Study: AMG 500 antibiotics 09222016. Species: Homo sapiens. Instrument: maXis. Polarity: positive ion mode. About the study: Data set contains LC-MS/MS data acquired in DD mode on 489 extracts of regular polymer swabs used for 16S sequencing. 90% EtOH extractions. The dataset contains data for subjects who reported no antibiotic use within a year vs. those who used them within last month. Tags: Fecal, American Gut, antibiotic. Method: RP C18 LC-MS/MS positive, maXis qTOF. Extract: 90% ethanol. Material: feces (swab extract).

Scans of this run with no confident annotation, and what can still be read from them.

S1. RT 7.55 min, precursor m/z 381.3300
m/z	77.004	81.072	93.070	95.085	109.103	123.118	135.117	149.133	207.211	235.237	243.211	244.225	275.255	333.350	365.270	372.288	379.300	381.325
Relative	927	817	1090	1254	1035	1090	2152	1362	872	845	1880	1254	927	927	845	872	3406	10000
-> By mass alone: 149.133 C11H17+, 135.117 C10H15+, 95.085 C7H11+, 93.070 C7H9+.

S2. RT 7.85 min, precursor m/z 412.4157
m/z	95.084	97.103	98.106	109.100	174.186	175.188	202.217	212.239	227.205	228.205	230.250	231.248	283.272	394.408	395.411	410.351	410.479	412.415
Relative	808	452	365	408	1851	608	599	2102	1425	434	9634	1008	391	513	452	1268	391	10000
ann	-	-	-	C8H13+	C10H24NO+	-	C12H28NO+	C14H30N+	-	-	C14H32NO+	-	-	-	-	-	-	C26H54NO2+ precursor
-> Likely formula C26H53NO2 ([M+H]+, ion C26H54NO2+). Likely class: Fatty Acyls. (p = 0.76)

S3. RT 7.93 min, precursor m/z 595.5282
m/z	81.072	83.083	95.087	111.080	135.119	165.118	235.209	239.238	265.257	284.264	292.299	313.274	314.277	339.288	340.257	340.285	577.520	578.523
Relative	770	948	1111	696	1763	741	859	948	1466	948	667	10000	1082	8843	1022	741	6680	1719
ann	-	-	C7H11+	C7H11O+	-	-	-	C16H31O+	-	-	-	C19H37O3+	-	C21H39O3+	-	-	C37H69O4+ loss of H2O	-
-> Best ion formula, uncertain: C37H71O5+.

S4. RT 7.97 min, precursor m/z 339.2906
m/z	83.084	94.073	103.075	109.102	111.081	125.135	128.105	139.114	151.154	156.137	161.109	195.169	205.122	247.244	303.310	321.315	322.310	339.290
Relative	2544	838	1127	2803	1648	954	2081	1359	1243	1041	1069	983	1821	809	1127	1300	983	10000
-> Best ion formula, uncertain: C21H39O3+. May be an in-source fragment.

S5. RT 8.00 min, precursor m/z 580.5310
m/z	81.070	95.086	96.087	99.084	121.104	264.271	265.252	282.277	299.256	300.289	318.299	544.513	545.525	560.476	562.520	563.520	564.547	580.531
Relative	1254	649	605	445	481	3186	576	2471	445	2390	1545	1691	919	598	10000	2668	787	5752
ann	C6H9+	C7H11+	-	-	-	C18H34N+	C18H33O+	-	-	C18H38NO2+	C18H40NO3+	C36H66NO2+ loss of 2 H2O	-	-	C36H68NO3+ loss of H2O	-	-	C36H70NO4+ precursor
-> Tentatively the lipid Cer 36:2;O3 (C36H69NO4, [M+H]+). (p = 0.60)

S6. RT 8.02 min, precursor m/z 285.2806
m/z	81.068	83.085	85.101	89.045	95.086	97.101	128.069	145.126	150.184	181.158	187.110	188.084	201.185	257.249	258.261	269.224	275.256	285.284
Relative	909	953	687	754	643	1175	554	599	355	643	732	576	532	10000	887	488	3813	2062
ann	-	C6H11+	C6H13+	-	C7H11+	C7H13+	-	-	-	-	-	-	C12H25O2+ loss of C6H12	C16H33O2+ loss of C2H4	-	-	-	-
-> Tentatively ethyl hexadecanoate, CCCCCCCCCCCCCCCC(=O)OCC or a related isomer (C18H36O2, [M+H]+). Likely class: Fatty Acyls. (p = 0.57).
Possible structures for C18H36O2 [M+H]+ (probability): ethyl hexadecanoate, CCCCCCCCCCCCCCCC(=O)OCC (33%); none of these (67%)

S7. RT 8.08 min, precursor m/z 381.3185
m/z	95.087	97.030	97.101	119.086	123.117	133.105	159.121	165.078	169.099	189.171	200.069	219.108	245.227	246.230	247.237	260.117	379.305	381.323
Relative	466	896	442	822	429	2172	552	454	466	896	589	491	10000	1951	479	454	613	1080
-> Formula candidates: C24H45OS+, score 0.08. By mass alone: 119.086 C9H11+.

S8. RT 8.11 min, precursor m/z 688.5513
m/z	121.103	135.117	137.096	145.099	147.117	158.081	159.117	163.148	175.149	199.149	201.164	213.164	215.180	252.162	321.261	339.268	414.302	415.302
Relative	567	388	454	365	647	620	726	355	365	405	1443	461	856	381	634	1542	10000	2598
ann	-	-	C9H13O+	-	C11H15+	C7H12NO3+	C12H15+	-	-	C15H19+	C15H21+	C16H21+	C16H23+	-	-	C24H35O+	C26H40NO3+	-
-> Tentatively CCCCCCCCCCCCCCCC(=O)OC1CCC2(C)C(CCC3C2CC(O)C2(C)C(C(C)CCC(=O)NCC(=O)O)CCC32)C1 or a related isomer (C42H73NO6, [M+H]+). Likely class: Steroids and steroid derivatives. (p = 0.52).
Possible structures for C42H73NO6 [M+H]+ (probability): CCCCCCCCCCCCCCCC(=O)OC1CCC2(C)C(CCC3C2CC(O)C2(C)C(C(C)CCC(=O)NCC(=O)O)CCC32)C1 (20%); CCCCCCCCCCCCCCCC(=O)OC1CC2C(CCC3CC(O)CCC32C)C2CCC(C(C)CCC(=O)NCC(=O)O)C12C (in silico) (7%); CCCCCCCCCCCCCCCC(=O)OC1CC2CC(O)CCC2(C)C2CCC3(C)C(C(C)CCC(=O)NCC(=O)O)CCC3C12 (in silico) (3%); none of these (70%)

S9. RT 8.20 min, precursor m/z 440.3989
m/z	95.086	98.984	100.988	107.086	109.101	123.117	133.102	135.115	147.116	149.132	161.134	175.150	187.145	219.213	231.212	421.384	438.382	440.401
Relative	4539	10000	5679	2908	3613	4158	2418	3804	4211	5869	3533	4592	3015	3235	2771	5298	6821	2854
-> By mass alone: 149.132 C11H17+, 133.102 C10H13+, 123.117 C9H15+, 109.101 C8H13+, 107.086 C8H11+, 95.086 C7H11+.

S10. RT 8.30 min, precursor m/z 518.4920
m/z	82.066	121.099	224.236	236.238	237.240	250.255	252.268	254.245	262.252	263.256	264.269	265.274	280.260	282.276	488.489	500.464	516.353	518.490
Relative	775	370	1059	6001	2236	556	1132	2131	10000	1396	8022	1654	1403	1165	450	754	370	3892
ann	C5H8N+	-	C15H30N+	C16H30N+	-	-	C17H34N+	-	C18H32N+	-	C18H34N+	-	-	-	-	-	-	C34H64NO2+ precursor
-> The ion is C34H64NO2+. Likely class: Sphingolipids. This scan alone may not settle the call. (p = 0.98)

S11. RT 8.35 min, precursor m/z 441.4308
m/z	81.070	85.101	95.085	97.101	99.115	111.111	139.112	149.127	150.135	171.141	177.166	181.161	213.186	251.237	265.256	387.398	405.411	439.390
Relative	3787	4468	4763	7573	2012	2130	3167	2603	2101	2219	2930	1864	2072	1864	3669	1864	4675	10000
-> Best ion formula, uncertain: C28H57O3+.

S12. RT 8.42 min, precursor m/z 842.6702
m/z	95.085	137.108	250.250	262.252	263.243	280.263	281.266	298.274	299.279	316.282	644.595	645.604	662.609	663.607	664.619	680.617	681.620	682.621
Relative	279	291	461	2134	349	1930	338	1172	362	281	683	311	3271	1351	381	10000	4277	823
ann	-	-	-	C18H32N+	-	C18H34NO+	-	C18H36NO2+	-	-	-	-	C42H80NO4+	C46H79O2+	-	C42H82NO5+	-	-
-> Tentatively the lipid HexCer 42:2;O4 (C48H91NO10, [M+H]+). (p = 0.61)

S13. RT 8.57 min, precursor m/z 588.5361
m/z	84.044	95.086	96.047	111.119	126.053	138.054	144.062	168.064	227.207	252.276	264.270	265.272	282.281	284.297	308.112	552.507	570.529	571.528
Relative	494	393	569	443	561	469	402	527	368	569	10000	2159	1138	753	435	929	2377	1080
ann	C4H6NO+	-	-	-	-	C7H8NO2+	-	-	-	-	C18H34N+	-	C18H36NO+	C18H38NO+	-	-	C38H68NO2+ loss of H2O	-
-> Likely formula C38H69NO3 ([M+H]+, ion C38H70NO3+). Likely class: Sphingolipids. (p = 0.94)

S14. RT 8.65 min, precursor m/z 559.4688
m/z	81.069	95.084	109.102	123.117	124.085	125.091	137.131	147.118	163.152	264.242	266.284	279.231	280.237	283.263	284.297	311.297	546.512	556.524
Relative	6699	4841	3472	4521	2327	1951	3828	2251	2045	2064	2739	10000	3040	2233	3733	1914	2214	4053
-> Best ion formula, uncertain: C36H63O4+. This scan alone may not settle the call.

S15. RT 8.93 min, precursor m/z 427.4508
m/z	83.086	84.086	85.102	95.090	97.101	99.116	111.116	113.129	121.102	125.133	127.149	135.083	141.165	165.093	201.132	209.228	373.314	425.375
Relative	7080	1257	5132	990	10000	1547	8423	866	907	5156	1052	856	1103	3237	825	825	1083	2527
ann	C6H11+	-	C6H13+	-	C7H13+	C7H15+	C8H15+	-	-	C9H17+	C9H19+	-	C10H21+	-	-	C15H29+	-	-
-> Best ion formula, uncertain: C28H59O2+. (p = 0.51).
Possible structures for C28H58O2 [M+H]+ (probability): 1,28-Octacosanediol, OCCCCCCCCCCCCCCCCCCCCCCCCCCCCO (18%); none of these (82%)

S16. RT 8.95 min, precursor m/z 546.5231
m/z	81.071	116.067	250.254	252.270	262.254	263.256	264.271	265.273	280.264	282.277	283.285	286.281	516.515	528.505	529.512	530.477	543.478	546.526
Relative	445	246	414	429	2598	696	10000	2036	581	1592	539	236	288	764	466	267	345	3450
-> The ion is C36H68NO2+.

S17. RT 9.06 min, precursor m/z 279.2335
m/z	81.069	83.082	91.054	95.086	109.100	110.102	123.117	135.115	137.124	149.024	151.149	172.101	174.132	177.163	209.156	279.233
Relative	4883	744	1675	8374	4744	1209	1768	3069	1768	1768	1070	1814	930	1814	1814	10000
ann	C6H9+	-	C7H7+	C7H11+	C8H13+	-	C9H15+	-	-	-	C11H19+	-	-	C13H21+	-	C18H31O2+ precursor
-> Likely formula C18H30O2 ([M+H]+, ion C18H31O2+). (p = 0.78)

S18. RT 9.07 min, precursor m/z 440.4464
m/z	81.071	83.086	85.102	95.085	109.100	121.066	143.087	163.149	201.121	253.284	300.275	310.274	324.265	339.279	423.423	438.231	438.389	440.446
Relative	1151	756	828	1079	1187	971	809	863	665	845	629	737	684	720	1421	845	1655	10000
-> Best ion formula, uncertain: C28H58NO2+.

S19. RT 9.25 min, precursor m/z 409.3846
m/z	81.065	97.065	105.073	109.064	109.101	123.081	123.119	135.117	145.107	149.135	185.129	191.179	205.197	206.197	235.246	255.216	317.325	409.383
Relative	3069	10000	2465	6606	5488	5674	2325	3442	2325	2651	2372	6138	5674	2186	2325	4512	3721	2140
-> The ion at 205.197 would be the monomer if this is a proton-bound dimer. By mass alone: 135.117 C10H15+, 109.101 C8H13+.

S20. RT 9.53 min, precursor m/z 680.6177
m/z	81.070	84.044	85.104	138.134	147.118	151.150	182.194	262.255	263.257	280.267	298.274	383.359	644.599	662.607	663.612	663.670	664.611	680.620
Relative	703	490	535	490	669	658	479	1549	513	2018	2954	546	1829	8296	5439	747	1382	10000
ann	C6H9+	C4H6NO+	-	-	C11H15+	-	-	C18H32N+	-	-	C18H36NO2+	-	C42H78NO3+ loss of 2 H2O	C42H80NO4+ loss of H2O	-	-	-	C42H82NO5+ precursor
-> Probably Cer 42:2;O4, C42H81NO5, as [M+H]+. (p = 0.74)
